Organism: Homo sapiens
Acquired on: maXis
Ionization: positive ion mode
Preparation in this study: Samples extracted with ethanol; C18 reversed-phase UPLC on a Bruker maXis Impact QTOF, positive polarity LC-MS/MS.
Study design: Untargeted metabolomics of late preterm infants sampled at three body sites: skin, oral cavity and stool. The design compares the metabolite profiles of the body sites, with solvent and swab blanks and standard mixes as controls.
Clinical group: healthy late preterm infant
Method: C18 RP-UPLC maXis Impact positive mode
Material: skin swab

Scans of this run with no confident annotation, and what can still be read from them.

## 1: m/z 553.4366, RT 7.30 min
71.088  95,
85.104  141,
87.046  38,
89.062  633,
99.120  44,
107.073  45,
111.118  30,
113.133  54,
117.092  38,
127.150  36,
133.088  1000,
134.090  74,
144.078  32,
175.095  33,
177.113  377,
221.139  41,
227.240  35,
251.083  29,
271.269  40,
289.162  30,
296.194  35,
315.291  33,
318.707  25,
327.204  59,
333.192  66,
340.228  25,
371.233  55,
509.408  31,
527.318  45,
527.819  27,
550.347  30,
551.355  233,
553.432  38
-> Ion C29H61O9+, likely [M+H]+ of C29H60O9; structure open. Likely class: Organooxygen compounds. A better scan would help confirm this. (p = 0.87).
Candidates for C29H60O9 [M+H]+, with the chance of each: CCCCCCCCCCCCCOCCOCCOCCOCCOCCOCCOCCOCCO (0.19); not listed (0.81)

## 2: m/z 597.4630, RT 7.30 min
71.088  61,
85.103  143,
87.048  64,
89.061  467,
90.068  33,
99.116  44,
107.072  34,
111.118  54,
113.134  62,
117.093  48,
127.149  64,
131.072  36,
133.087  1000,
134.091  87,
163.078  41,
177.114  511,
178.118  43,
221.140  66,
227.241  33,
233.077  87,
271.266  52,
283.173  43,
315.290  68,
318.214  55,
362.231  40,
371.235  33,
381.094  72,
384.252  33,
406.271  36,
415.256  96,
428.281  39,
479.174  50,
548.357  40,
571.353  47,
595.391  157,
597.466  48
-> Ion C31H65O10+, likely [M+H]+ of C31H64O10; structure open. A better scan would help confirm this. (p = 0.87).
Candidates for C31H64O10 [M+H]+, with the chance of each: CCCCCCCCCCCCCOCCOCCOCCOCCOCCOCCOCCOCCOCCO (0.21); CC(C)CCCCCCCCCCOCCOCCOCCOCCOCCOCCOCCOCCOCCO (0.03); CCCCCCCCCCC(C)COCCOCCOCCOCCOCCOCCOCCOCCOCCO (0.03); not listed (0.73)

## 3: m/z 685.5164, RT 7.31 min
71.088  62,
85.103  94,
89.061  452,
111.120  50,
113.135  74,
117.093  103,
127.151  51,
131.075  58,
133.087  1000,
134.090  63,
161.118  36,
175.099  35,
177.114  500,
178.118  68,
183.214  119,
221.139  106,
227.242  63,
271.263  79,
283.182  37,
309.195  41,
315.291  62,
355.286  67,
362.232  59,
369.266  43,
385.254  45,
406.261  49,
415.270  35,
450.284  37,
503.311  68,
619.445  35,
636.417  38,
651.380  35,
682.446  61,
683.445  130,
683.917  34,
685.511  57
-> Assigned ions: 177.114 C8H17O4+, 133.087 C6H13O3+, 89.061 C4H9O2+. Ion C35H73O12+, likely [M+H]+ of C35H72O12; structure open. Likely class: Organooxygen compounds. (p = 0.89).
Candidates for C35H72O12 [M+H]+, with the chance of each: CCCCCCCCCCCCCOCCOCCOCCOCCOCCOCCOCCOCCOCCOCCOCCO (0.42); CC(C)CCCCCCCCCCOCCOCCOCCOCCOCCOCCOCCOCCOCCOCCOCCO (0.05); not listed (0.53)

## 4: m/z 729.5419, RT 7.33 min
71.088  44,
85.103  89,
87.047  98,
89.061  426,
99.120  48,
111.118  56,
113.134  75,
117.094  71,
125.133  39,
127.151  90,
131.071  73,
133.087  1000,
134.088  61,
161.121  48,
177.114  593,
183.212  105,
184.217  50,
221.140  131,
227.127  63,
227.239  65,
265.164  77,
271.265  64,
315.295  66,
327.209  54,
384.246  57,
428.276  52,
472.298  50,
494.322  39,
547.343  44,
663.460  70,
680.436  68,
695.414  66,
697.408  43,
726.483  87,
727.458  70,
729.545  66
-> Ion formula probably C37H77O13+. Another ion of the same compound would help confirm this. (p = 0.81)

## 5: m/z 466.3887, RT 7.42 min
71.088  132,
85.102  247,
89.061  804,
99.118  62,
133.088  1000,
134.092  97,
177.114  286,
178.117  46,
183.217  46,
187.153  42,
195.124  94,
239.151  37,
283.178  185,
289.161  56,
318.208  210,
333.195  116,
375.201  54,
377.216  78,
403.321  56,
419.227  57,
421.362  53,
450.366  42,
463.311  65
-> Low-mass fragments fit 99.118 C7H15+, 89.061 C4H9O2+, 85.102 C6H13+. Possible markers: 89.061 (polyethylene glycol unit).

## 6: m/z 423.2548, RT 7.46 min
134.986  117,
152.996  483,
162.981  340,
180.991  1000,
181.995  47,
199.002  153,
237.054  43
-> Tentatively dibutyl 2-dibutoxyphosphorylbutanedioate, CCCCOC(=O)CC(C(=O)OCCCC)P(=O)(OCCCC)OCCCC (C20H39O7P, [M+H]+). A better scan would help confirm this. (p = 0.55).
Candidates for C20H39O7P [M+H]+, with the chance of each: dibutyl 2-dibutoxyphosphorylbutanedioate, CCCCOC(=O)CC(C(=O)OCCCC)P(=O)(OCCCC)OCCCC (0.55); not listed (0.45)

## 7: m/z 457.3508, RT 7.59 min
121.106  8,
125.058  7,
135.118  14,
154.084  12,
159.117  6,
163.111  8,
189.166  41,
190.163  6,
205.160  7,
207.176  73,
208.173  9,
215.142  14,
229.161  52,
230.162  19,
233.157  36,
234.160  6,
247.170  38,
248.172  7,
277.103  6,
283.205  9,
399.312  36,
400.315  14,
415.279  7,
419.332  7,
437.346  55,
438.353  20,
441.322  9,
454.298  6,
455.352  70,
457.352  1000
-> Ion formula probably C24H50NaO6+. Another ion of the same compound would help confirm this.

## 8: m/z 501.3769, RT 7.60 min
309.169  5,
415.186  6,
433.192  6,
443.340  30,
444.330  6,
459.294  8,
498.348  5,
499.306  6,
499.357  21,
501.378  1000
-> Ranked ion formulas (unconfirmed): C32H53O2S+ (score 0.08, explains 45%).

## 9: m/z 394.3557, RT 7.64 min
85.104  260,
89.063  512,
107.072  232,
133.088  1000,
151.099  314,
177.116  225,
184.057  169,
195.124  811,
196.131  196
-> The ion is C21H48NO5+. A better scan would help confirm this. (p = 0.95)

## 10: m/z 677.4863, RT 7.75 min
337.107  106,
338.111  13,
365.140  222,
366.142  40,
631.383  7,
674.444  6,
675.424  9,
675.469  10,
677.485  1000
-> Ion formula probably C34H70NaO11+. Another ion of the same compound would help confirm this.

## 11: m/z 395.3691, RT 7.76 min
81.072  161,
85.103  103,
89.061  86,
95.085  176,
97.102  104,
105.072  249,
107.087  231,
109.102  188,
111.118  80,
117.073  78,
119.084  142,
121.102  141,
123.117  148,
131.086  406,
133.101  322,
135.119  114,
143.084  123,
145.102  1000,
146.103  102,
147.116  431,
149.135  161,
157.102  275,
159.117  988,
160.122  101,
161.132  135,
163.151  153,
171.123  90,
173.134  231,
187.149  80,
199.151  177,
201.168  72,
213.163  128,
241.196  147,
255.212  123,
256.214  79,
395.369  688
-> Ion formula probably C29H47+. (p = 0.88).
Candidates, with the chance of each: Ikshusterol, CCC(CCC(C)C1CCC2C3C(O)C=C4CC(O)CCC4(C)C3CCC12C)C(C)C as [M+H-2H2O]+ (0.19); Stigmast-4-ene-3,6-diol, CCC(CCC(C)C1CCC2C3CC(O)C4=CC(O)CCC4(C)C3CCC12C)C(C)C as [M+H-2H2O]+ (0.04); CCC(CCC(C)C1CCC2C3C=CC4=CC=CCC4(C)C3CCC12C)C(C)C as [M+H]+ (0.04); not listed (0.73)

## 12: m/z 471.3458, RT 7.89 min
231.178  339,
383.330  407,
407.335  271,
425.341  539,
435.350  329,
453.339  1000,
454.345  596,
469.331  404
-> Losses from the precursor: H2O to 453.339, CH2O2 to 425.341. Assigned ions: 453.339 C30H45O3+, 425.341 C29H45O2+, 407.335 C29H43O+, 383.330 C27H43O+. Likely enoxolone, CC1(C(=O)O)CCC2(C)CCC3(C)C(=CC(=O)C4C5(C)CCC(O)C(C)(C)C5CCC43C)C2C1 (C30H46O4, [M+H]+). (p = 0.79).
Candidates for C30H46O4 [M+H]+, with the chance of each: enoxolone, CC1(C(=O)O)CCC2(C)CCC3(C)C(=CC(=O)C4C5(C)CCC(O)C(C)(C)C5CCC43C)C2C1 (0.79); Gypsogenin, CC1(C)CCC2(C(=O)O)CCC3(C)C(=CCC4C5(C)CCC(O)C(C)(C=O)C5CCC43C)C2C1 (0.04); not listed (0.17)

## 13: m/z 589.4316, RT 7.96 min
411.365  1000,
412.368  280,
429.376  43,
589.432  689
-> [M+Na]+ of C30H62O9; a weak lead is CCCCCCCCCCCCCCOCCOCCOCCOCCOCCOCCOCCOCCO or something close to it. Another ion of the same compound would help confirm this. (p = 0.53)

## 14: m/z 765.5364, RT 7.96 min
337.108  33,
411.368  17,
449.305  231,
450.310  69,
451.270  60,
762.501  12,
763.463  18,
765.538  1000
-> Ion formula probably C42H79NaO8P+. Another ion of the same compound would help confirm this. (p = 0.67)

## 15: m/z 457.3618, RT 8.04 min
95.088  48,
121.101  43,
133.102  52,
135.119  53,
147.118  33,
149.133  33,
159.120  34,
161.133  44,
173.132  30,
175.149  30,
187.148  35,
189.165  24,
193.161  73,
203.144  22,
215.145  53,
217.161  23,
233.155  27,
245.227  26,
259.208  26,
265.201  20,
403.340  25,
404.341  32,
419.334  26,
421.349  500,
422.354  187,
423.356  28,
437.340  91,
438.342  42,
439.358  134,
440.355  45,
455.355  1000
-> Ion formula probably C30H47O3+. What was isolated is the M+2 isotope of that ion. (p = 0.67)

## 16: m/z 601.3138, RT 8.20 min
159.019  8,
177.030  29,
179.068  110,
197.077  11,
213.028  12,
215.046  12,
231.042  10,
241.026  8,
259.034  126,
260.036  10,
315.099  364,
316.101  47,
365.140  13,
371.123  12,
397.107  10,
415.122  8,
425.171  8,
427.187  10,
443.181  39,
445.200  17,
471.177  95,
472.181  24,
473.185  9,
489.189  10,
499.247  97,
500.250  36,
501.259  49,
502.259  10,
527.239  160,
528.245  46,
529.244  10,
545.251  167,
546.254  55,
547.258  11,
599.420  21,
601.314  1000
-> Losses from the precursor: C4H8 to 545.251. Ion C28H51NaO10P+, likely [M+Na]+ of C28H51O10P; structure open. A better scan would help confirm this. (p = 0.78)
